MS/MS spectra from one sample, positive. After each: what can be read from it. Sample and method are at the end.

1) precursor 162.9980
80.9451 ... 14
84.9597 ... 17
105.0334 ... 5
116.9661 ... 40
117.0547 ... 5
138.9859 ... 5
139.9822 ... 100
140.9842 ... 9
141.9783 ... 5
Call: Reads as inorganic or metal-containing ion. Retention 1.4 min.

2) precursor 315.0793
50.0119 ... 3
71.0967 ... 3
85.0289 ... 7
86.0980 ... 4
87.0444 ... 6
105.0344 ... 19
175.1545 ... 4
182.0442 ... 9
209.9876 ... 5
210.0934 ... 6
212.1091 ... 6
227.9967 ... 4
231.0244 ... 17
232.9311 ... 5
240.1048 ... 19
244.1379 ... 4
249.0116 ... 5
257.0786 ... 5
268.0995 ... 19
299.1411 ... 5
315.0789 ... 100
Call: Ion formula C10H16N2NaO8+; adduct and structure open. A better scan would help confirm this. Retention 1.4 min.

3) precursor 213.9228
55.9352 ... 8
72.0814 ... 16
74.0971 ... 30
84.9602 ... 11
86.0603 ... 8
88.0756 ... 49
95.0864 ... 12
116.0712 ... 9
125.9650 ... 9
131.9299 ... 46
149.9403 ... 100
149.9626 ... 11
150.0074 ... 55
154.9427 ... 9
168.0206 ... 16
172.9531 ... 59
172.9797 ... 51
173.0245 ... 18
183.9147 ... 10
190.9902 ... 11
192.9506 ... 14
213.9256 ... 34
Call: Reads as inorganic or metal-containing ion. A better scan would help confirm this. Retention 1.4 min.

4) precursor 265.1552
72.0809 ... 100 [C4H10N+]
84.0443 ... 16 [C4H6NO+]
91.0545 ... 6 [C7H7+]
113.9648 ... 9
120.0820 ... 10
129.0672 ... 11
130.0499 ... 81 [C5H8NO3+]
131.9750 ... 4
136.0773 ... 9
147.0779 ... 8
166.0859 ... 17 [C9H12NO2+ (C5H9NO lost)]
Call: Likely Valylphenylalanine, CC(C)C(N)C(=O)NC(Cc1ccccc1)C(=O)O or a close isomer (C14H20N2O3, [M+H]+). Class: Carboxylic acids and derivatives. Retention 1.4 min.
Chance of each structure for C14H20N2O3 [M+H]+: 0.71 Valylphenylalanine, CC(C)C(N)C(=O)NC(Cc1ccccc1)C(=O)O; 0.29 something else

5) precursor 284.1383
57.0705 ... 15 [C4H9+]
69.0705 ... 11 [C5H9+]
71.0863 ... 9 [C5H11+]
81.0706 ... 8 [C6H9+]
87.0439 ... 6 [C4H7O2+]
89.0605 ... 29
97.1025 ... 6
119.0536 ... 7
119.0615 ... 31
125.0977 ... 7
133.0872 ... 9
148.0757 ... 96 [C9H10NO+]
149.0812 ... 9
212.1209 ... 39
234.9832 ... 7
284.1382 ... 100 [C16H18N3O2+ precursor]
Call: Ion formula C16H18N3O2+; adduct and structure open. A better scan would help confirm this. Retention 1.4 min.

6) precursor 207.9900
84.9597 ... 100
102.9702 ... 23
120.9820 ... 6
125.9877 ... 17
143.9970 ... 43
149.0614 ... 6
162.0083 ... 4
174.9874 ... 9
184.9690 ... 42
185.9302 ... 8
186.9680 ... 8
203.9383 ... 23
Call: Reads as inorganic or metal-containing ion. Retention 1.4 min.

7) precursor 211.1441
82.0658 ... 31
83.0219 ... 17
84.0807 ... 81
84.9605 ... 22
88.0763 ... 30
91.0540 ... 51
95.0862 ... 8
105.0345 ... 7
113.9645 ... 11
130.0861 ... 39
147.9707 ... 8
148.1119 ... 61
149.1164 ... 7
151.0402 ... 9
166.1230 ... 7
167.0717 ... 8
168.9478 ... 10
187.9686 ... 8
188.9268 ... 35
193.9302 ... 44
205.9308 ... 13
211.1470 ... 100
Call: Small ions: 166.1230 C10H16NO+, 148.1119 C10H14N+, 95.0862 C7H11+, 91.0540 C7H7+, 88.0763 C4H10NO+, 84.0807 C5H10N+, 82.0658 C5H8N+. Commonly read as 91.0540 (benzyl or tropylium), 84.0807 (lysine or pipecolate immonium), though other structures fit. Ranked ion formulas (unconfirmed): C11H19N2O2+, score 0.43. Retention 1.4 min.

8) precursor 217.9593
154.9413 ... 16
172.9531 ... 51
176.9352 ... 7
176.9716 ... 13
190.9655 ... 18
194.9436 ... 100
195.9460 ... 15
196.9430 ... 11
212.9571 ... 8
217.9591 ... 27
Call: Reads as inorganic or metal-containing ion. Retention 1.4 min.

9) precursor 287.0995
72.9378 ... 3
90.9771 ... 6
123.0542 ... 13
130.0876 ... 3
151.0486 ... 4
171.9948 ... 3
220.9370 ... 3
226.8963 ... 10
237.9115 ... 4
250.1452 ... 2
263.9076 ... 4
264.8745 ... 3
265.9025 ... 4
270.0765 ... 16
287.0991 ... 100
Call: Tentative composition C13H16N2NaO4+. A better scan would help confirm this. Retention 1.4 min.

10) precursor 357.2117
57.0339 ... 22 [C3H5O+]
69.0705 ... 8 [C5H9+]
71.0499 ... 8 [C4H7O+]
71.0857 ... 17 [C5H11+]
75.0441 ... 11 [C3H7O2+]
81.0700 ... 33 [C6H9+]
83.0855 ... 12 [C6H11+]
99.0803 ... 100 [C6H11O+]
103.0388 ... 26 [C4H7O3+]
117.0918 ... 6 [C6H13O2+]
173.1172 ... 57 [C9H17O3+]
174.1230 ... 7
265.1640 ... 24 [C12H25O6+ (C3H8O3 lost)]
Call: [M+H]+ of C15H32O9; best candidate, uncertain: CCC(COCC(O)CO)(COCC(O)CO)COCC(O)CO. Class: Glycerolipids. Retention 1.5 min.
Chance of each structure for C15H32O9 [M+H]+: 0.54 CCC(COCC(O)CO)(COCC(O)CO)COCC(O)CO; 0.04 3-[5,6-bis(2,3-dihydroxypropoxy)hexoxy]propane-1,2-diol, OCC(O)COCCCCC(COCC(O)CO)OCC(O)CO; 0.04 CCC(COC(CO)CO)(COC(CO)CO)COC(CO)CO (in silico); 0.38 something else

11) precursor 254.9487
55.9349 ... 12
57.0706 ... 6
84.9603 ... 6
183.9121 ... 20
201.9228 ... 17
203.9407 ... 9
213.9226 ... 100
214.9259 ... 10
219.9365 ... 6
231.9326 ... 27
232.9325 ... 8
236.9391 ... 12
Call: Reads as inorganic or metal-containing ion. Retention 1.5 min.

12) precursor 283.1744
57.0707 ... 15 [C4H9+]
69.0703 ... 8 [C5H9+]
71.0860 ... 6 [C5H11+]
81.0704 ... 6 [C6H9+]
83.0860 ... 8 [C6H11+]
89.0597 ... 100 [C4H9O2+ (*CCOCCO)]
95.0858 ... 7 [C7H11+]
97.1019 ... 7 [C7H13+]
119.0616 ... 8
121.1021 ... 4 [C9H13+]
133.0860 ... 43 [C6H13O3+ (*CCOCCOCCO)]
134.0916 ... 5
148.0758 ... 35
149.1345 ... 4
177.1148 ... 5
212.1179 ... 27
247.2411 ... 5
Call: [M+H]+ of C12H26O7, probably Hexaethylene glycol, OCCOCCOCCOCCOCCOCCO. A better scan would help confirm this. Retention 1.5 min.
Chance of each structure for C12H26O7 [M+H]+: 0.78 Hexaethylene glycol, OCCOCCOCCOCCOCCOCCO; 0.22 something else

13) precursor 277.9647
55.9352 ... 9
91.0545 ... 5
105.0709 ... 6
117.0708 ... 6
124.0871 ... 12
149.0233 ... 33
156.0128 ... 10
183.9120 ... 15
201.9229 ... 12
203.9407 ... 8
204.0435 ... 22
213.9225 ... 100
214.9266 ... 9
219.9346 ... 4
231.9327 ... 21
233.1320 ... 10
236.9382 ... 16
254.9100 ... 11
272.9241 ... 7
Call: Reads as inorganic or metal-containing ion. Retention 1.5 min.

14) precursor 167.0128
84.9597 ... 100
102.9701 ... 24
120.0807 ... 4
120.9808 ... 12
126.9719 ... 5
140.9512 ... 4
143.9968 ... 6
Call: Reads as inorganic or metal-containing ion. Retention 1.5 min.

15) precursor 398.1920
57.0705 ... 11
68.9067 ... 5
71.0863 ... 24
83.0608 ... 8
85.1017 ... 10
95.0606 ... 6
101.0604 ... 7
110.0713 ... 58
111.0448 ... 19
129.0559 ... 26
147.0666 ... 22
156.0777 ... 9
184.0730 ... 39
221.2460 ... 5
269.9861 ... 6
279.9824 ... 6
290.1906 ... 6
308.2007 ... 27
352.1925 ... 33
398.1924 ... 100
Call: Small ions: 111.0448 C6H7O2+, 101.0604 C5H9O2+, 95.0606 C5H7N2+, 85.1017 C6H13+, 83.0608 C4H7N2+, 71.0863 C5H11+, 57.0705 C4H9+. Retention 1.5 min.

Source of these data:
Organism: Homo sapiens
MS platform: Q Exactive
Preparation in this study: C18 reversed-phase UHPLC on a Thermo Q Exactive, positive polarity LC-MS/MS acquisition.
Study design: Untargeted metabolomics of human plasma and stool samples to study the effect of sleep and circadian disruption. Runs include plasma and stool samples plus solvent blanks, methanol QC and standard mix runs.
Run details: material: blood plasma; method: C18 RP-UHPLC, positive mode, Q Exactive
Data set: ONR HumanStudy
